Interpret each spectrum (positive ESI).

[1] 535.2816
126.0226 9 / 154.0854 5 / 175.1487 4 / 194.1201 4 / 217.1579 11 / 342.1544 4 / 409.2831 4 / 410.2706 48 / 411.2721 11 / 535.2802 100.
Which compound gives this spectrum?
Best ion formula, uncertain: C28H43N2O6S+. Another ion of the same compound would help confirm this. Estimated probability 0.60. Elutes at 224 s.
Assigned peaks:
- 126.0226 = C2H8NO3S+
- 154.0854 = C8H12NO2+
- 175.1487 = C13H19+
- 194.1201 = C8H20NO2S+
- 217.1579 = C15H21O+
- 342.1544 = C20H24NO2S+
- 409.2831 = C26H37N2O2+
- 535.2802 = C28H43N2O6S+ (precursor)

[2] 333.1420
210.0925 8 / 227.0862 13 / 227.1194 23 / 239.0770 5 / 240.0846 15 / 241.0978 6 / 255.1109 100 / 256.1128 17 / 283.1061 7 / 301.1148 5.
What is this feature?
C17H21N2O5+; most likely C17H20N2O5 as [M+H]+. No structure assigned. Estimated probability 0.87. Elutes at 219 s.
Assigned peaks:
- 210.0925 = C14H12NO+
- 227.1194 = C14H15N2O+
- 240.0846 = C11H14NO5+
- 241.0978 = C14H13N2O2+
- 255.1109 = C15H15N2O2+
- 283.1061 = C16H15N2O3+
- 301.1148 = C16H17N2O4+

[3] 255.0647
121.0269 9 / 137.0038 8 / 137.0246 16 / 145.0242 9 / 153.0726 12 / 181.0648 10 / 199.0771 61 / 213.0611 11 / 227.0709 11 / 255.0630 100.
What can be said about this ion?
The ion is C15H11O4+. Elutes at 229 s.

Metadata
Source given for the study: animalia
Mass spectrometer: maXis
Preparation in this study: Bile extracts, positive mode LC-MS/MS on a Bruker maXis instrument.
Method: positive mode LC-MS/MS, maXis
Material: bile
Study: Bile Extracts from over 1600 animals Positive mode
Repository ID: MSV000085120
